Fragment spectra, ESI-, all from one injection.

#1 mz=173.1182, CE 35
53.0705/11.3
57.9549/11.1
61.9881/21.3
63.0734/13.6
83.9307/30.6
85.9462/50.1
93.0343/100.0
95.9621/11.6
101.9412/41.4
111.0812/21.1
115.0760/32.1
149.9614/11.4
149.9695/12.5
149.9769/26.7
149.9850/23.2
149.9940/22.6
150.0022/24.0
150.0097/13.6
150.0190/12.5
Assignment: The ion is C9H17O3-. Some main peaks are unassigned, so the spectrum may be mixed. The spectrum may be mixed. Eluted at 8.7 min.

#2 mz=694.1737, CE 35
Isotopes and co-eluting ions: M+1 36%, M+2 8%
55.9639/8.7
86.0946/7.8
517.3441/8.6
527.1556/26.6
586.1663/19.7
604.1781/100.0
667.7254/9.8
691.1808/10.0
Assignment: Candidate ion formulas, none certain: C29H32N3O17- 0.62. Top candidate: [M-H]- of C29H33N3O17. If C29H32N3O17-: main product ions: 604.1781 C27H30N3O13-, 586.1663 C27H28N3O12-, 527.1556 C27H27O11-. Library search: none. Eluted at 8.6 min.

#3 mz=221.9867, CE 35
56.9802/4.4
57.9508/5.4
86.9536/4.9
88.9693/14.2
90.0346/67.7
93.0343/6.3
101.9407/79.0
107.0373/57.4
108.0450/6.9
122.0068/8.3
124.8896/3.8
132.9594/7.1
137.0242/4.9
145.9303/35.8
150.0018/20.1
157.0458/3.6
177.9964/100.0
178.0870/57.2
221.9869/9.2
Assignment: C9H4NO4S-; most likely C9H5NO4S as [M-H]-. No structure assigned. Some main peaks are unassigned, so the spectrum may be mixed. The spectrum may be mixed. Eluted at 8.6 min.

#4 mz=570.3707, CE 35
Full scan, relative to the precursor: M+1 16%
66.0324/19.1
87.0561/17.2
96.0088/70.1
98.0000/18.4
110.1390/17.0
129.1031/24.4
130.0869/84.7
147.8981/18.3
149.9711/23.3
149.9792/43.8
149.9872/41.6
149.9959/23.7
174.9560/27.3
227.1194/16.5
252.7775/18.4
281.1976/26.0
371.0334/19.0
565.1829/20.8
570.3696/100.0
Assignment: C27H49N6O7-; most likely C27H50N6O7 as [M-H]-. No structure assigned. What was isolated is the M+1 isotope of that ion. (p = 0.92). Eluted at 8.3 min.

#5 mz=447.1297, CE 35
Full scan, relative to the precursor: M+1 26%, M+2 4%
56.0295/2.0
89.0373/2.5
100.0660/2.4
114.8697/2.2
121.0292/86.3 (C7H5O2-)
129.9765/2.3
146.9607/12.8
165.0190/100.0 (C8H5O4-)
174.9557/41.0
242.9434/5.4
385.6819/2.4
447.1345/5.7
Assignment: Tentative composition C22H23O10-. (p = 0.71). Eluted at 8.7 min.

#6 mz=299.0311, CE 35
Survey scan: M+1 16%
151.0399/2.5
181.0404/9.0
183.0560/4.5 (C11H7N2O-)
199.0511/33.9 (C11H7N2O2-)
209.0354/33.6
210.0431/16.5
211.0510/36.2 (C12H7N2O2-)
237.0304/100.0
255.0411/31.7 (C13H7N2O4-)
299.0309/8.0 (C14H7N2O6- (precursor))
Assignment: Tentatively Cinnabarinic acid, Nc1c(C(=O)O)c2nc3c(C(=O)O)cccc3oc-2cc1=O (C14H8N2O6, [M-H]-). Likely class: Diazanaphthalenes. (p = 0.51). Eluted at 9.0 min.
Possible structures for C14H8N2O6 [M-H]- (probability): 0.51 Cinnabarinic acid, Nc1c(C(=O)O)c2nc3c(C(=O)O)cccc3oc-2cc1=O; 0.49 none of these

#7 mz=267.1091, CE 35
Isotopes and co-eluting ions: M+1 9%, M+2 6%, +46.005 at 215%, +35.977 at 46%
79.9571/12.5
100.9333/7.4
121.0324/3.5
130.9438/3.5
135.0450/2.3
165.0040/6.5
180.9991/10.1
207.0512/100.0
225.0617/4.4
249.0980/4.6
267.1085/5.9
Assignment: Candidate ion formulas, none certain: C11H23O3S2- 0.24. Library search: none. Eluted at 8.9 min.

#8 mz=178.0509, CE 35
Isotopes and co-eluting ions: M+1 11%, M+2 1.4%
50.8138/4.3
54.2454/5.0
63.6688/4.1
67.2839/4.5
91.1576/4.4
106.0659/59.0 (C7H8N-)
120.3108/4.4
127.7610/4.9
130.0638/4.6
134.0608/100.0 (C8H8NO-)
167.7704/4.8
173.5362/39.9
Assignment: C9H8NO3-; most likely C9H9NO3 as [M-H]-. No structure assigned. (p = 0.87). Eluted at 8.8 min.

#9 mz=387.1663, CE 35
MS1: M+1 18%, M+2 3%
89.0241/100.0 (C3H5O3-)
96.9693/3.5
149.9606/2.2
149.9786/2.1
149.9866/4.5
149.9950/3.2
150.0030/2.2
Assignment: Tentative composition C18H27O9-. A better scan would help confirm this. (p = 0.87). Eluted at 8.2 min.

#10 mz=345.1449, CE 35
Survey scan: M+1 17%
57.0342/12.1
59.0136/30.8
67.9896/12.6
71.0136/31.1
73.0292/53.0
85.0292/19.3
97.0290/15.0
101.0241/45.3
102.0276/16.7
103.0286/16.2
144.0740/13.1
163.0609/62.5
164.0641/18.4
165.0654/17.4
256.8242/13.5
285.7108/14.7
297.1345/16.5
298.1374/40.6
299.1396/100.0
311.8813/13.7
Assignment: Neutral losses: CH2O2 to 299.1396. Candidate ion formulas, none certain: C18H21N2O5- 0.67. If C18H21N2O5-: fragment formulas: 299.1396 C17H19N2O3-, 163.0609 C6H11O5-, 101.0241 C4H5O3-, 97.0290 C5H5O2-, 85.0292 C4H5O2-, 73.0292 C3H5O2-, 71.0136 C3H3O2-, 59.0136 C2H3O2-, 57.0342 C3H5O-. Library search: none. Eluted at 8.2 min.

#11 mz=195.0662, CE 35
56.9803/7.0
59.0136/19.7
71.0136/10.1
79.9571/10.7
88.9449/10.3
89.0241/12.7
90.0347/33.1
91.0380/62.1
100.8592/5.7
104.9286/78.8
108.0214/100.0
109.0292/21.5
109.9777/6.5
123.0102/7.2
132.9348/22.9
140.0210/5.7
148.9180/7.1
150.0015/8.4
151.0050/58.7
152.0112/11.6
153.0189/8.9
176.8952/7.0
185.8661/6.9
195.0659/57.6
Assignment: C10H11O4-; most likely C10H12O4 as [M-H]-. No structure assigned. The spectrum may be mixed. Eluted at 8.7 min.

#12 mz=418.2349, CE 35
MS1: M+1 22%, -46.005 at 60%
372.2289/100.0 (C21H30N3O3-)
373.2320/3.2
Assignment: Tentative composition C22H32N3O5-. (p = 0.79). Eluted at 9.1 min.

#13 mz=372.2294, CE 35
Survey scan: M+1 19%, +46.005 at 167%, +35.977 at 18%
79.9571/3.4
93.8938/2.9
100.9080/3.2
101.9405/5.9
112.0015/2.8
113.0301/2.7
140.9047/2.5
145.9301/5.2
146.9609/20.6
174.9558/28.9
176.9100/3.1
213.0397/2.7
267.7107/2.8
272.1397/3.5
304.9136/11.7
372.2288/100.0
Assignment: Tentative composition C21H30N3O3-. This ion alone may not settle the call. Eluted at 9.1 min.

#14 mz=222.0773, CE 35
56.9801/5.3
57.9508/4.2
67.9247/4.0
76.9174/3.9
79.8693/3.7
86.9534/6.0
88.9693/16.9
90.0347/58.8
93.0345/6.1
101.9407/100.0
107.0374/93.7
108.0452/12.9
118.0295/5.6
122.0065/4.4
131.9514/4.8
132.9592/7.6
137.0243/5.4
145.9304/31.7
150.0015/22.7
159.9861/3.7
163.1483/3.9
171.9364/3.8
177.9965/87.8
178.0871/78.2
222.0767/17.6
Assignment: C11H12NO4-; most likely C11H13NO4 as [M-H]-. No structure assigned. The spectrum may be mixed. Eluted at 8.4 min.

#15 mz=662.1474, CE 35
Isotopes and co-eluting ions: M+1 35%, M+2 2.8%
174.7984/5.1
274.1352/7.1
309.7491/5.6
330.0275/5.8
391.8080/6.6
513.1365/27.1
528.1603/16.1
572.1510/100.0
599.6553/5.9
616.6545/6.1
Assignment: Formula: undetermined. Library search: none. Eluted at 9.0 min.

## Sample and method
Organism: Homo sapiens
Instrument: Thermo Fusion Tribrid Orbitrap
Sample: treatment: before FMT-AID; material: colon biopsy; clinical group: ulcerative colitis; sample source: Biopsy; factor: Pre-FMT; chromatography: Reversed phase; ACQUITY UPLC CSH C18 (100 x 1 mm, 1.7 um)
Title: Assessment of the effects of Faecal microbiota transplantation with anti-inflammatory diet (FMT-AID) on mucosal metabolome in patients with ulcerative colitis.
